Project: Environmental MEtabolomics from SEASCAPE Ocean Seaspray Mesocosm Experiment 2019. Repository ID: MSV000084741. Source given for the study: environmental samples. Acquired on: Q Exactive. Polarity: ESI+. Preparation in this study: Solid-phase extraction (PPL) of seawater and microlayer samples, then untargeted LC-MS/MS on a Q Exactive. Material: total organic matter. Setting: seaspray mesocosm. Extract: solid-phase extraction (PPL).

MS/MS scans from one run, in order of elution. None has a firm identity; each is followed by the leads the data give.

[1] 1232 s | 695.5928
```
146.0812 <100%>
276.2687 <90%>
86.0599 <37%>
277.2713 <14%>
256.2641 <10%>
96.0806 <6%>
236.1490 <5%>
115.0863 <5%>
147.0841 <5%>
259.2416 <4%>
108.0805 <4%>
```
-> Ranked ion formulas (unconfirmed): C41H79N2O6+ 0.56. Under C41H79N2O6+: assigned ions: 276.2687 C19H34N+, 146.0812 C6H12NO3+, 86.0599 C4H8NO+. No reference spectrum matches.

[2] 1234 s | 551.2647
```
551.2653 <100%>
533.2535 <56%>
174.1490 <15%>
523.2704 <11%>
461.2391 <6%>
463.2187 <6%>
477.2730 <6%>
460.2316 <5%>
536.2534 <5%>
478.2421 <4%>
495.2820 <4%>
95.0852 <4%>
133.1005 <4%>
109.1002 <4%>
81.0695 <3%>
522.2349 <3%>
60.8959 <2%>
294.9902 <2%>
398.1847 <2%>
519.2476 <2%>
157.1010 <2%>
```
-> Precursor loses H2O to 533.2535, CO to 523.2704. Assigned ions: 533.2535 C33H33N4O3+, 523.2704 C32H35N4O3+, 174.1490 C9H20NO2+, 95.0852 C7H11+. Likely formula C33H34N4O4 ([M+H]+, ion C33H35N4O4+). Class: Tetrapyrroles and derivatives.

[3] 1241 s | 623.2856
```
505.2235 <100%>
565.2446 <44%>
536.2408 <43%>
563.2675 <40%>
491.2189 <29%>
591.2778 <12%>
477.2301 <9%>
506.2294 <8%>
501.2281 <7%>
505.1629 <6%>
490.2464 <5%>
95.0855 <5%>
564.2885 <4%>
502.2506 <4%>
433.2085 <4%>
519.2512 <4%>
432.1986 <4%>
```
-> Ion formula probably C36H39N4O6+. This scan alone may not settle the call.
Possible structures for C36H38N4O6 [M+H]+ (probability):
  10% C=Cc1c2[nH]c(c1C)C=C1NC(=C3c4[nH]c(c(C)c4C(=O)C3C(=O)OC)C=c3[nH]c(c(C=O)c3CC)=C2)C(CCC(=O)OC)C1C
  4% CC1=C(CCC(=O)O)c2cc3nc(cc4[nH]c(cc5[nH]c(cc1n2)c(C)c5C(C)C=O)c(C)c4C(C)C=O)C(C)=C3CCC(=O)O
  86% other

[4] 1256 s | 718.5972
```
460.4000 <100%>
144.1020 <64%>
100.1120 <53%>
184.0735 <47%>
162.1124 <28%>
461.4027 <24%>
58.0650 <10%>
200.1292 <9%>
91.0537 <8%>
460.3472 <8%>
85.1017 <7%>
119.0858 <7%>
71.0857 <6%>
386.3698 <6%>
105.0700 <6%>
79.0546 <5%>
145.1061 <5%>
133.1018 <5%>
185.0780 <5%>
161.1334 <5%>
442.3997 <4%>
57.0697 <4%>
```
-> Fragments with one fitting formula: 162.1124 C7H16NO3+, 144.1020 C7H14NO2+, 100.1120 C6H14N+. No confident formula. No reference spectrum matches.

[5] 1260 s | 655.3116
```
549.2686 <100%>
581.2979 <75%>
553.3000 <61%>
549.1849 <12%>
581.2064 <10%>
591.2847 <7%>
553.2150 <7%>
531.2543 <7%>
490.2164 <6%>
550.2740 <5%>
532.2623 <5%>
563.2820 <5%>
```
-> Ion formula probably C37H43N4O7+. This scan alone may not settle the call.

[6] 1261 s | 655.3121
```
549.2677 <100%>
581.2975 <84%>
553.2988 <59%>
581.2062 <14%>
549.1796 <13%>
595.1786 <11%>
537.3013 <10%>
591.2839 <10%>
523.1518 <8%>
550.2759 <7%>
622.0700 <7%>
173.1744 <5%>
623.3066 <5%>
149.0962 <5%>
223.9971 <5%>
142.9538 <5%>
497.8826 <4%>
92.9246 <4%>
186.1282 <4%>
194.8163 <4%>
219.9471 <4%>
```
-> Ion formula probably C37H43N4O7+. This scan alone may not settle the call.

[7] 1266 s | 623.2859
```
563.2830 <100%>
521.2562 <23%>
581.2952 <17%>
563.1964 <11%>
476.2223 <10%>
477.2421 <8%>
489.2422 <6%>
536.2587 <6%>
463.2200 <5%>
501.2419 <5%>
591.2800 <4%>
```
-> Ion formula probably C36H39N4O6+. This scan alone may not settle the call.

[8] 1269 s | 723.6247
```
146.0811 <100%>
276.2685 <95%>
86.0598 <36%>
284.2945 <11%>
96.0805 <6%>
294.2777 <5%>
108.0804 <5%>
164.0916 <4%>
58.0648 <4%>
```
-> Ion formula probably C43H83N2O6+. Another ion of the same compound would help confirm this.

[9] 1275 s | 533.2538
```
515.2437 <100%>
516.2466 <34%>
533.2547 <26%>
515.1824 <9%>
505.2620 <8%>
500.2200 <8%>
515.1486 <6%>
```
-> Precursor loses H2O to 515.2437. Likely formula C33H32N4O3 ([M+H]+, ion C33H33N4O3+). Class: Tetrapyrroles and derivatives. This scan alone may not settle the call.

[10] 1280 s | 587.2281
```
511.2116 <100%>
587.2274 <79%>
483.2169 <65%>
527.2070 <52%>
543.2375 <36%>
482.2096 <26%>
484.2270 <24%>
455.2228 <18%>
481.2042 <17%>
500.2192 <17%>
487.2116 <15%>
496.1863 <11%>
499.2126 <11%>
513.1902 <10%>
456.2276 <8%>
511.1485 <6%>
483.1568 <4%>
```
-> Precursor loses CO2 to 543.2375, C2H4O2 to 527.2070. Ion formula probably C35H31N4O5+. This scan alone may not settle the call.
Possible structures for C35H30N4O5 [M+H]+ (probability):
  27% C=CC1=C(C)c2cc3[nH]c(c(C=CC(=O)O)c3C)c3c4nc(cc5[nH]c(cc1n2)c(C)c5C=C)C(C)=C4C(=O)C3C(=O)OC
  73% other

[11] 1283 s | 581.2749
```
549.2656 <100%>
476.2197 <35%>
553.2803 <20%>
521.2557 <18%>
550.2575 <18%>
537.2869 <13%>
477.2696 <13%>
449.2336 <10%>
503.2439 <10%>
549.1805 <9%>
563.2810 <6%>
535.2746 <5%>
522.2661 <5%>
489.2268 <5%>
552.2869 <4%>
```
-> Precursor loses CO to 553.2803, C5H8O4 to 449.2336. Ion formula probably C34H37N4O5+. This scan alone may not settle the call.

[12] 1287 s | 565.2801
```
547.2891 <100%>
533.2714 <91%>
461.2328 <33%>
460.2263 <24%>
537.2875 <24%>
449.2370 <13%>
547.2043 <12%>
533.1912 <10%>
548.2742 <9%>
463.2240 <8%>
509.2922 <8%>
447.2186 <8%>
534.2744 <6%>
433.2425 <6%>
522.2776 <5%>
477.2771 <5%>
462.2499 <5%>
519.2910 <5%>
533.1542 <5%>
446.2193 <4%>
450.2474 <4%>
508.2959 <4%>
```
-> Fragment formulas: 537.2875 C33H37N4O3+, 509.2922 C32H37N4O2+, 461.2328 C30H29N4O+, 460.2263 C32H30NO2+, 447.2186 C29H27N4O+. Ion formula probably C34H37N4O4+.

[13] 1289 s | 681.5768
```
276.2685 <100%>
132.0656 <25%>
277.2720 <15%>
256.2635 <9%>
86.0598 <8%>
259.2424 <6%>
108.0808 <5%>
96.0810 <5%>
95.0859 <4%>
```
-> Fragments with one fitting formula: 132.0656 C5H10NO3+, 108.0808 C7H10N+, 86.0598 C4H8NO+. Ranked ion formulas (unconfirmed): C40H77N2O6+ 0.63. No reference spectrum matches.

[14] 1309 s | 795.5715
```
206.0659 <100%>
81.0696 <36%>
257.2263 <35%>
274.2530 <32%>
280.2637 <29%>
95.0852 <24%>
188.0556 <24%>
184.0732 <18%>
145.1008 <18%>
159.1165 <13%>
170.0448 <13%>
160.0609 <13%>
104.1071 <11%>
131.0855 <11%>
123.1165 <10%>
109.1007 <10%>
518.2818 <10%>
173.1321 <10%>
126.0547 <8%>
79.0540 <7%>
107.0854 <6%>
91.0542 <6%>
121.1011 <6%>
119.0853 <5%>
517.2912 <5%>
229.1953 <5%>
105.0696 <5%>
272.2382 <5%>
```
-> Fragments with one fitting formula: 145.1008 C11H13+, 95.0852 C7H11+, 81.0696 C6H9+. No confident formula. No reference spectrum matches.

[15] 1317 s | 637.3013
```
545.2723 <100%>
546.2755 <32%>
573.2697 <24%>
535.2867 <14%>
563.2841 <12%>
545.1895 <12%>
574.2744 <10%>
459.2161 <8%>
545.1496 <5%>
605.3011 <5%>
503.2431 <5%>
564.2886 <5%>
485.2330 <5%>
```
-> Ion formula C37H41N4O6+; adduct and structure open. This scan alone may not settle the call.

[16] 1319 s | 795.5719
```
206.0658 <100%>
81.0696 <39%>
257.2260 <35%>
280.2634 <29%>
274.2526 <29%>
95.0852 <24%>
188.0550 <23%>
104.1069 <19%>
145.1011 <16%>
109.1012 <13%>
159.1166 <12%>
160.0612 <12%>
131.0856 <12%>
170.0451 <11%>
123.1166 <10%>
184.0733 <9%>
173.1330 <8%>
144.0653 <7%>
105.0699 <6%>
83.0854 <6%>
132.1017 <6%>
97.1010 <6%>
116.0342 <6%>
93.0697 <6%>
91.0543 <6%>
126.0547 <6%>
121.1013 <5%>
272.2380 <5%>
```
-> Fragments with one fitting formula: 104.1069 C5H14NO+, 95.0852 C7H11+, 81.0696 C6H9+. No confident formula. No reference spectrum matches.

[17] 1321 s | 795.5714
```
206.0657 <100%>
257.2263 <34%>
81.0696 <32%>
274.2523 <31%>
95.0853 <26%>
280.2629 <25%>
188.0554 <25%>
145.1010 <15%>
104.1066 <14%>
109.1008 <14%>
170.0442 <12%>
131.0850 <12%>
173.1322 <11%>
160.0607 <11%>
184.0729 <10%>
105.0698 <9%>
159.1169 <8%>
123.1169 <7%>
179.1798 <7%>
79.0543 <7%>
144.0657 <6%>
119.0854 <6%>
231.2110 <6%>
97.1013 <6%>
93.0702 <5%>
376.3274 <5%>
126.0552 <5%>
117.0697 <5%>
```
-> Fragments with one fitting formula: 145.1010 C11H13+, 95.0853 C7H11+, 81.0696 C6H9+. No confident formula. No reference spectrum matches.

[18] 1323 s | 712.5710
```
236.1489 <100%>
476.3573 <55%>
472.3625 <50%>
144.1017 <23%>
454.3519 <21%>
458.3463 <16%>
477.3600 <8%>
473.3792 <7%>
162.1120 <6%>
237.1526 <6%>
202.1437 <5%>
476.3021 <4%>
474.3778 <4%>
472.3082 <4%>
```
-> Fragment formulas: 476.3573 C25H50NO7+, 472.3625 C26H50NO6+, 458.3463 C25H48NO6+, 454.3519 C26H48NO5+, 236.1489 C10H22NO5+, 144.1017 C7H14NO2+. Ion formula probably C41H78NO8+.

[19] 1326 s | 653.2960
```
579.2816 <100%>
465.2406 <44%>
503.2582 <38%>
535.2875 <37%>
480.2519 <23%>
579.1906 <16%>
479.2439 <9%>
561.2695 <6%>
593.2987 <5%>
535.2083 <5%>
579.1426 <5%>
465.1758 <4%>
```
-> Ion formula probably C37H41N4O7+. This scan alone may not settle the call.
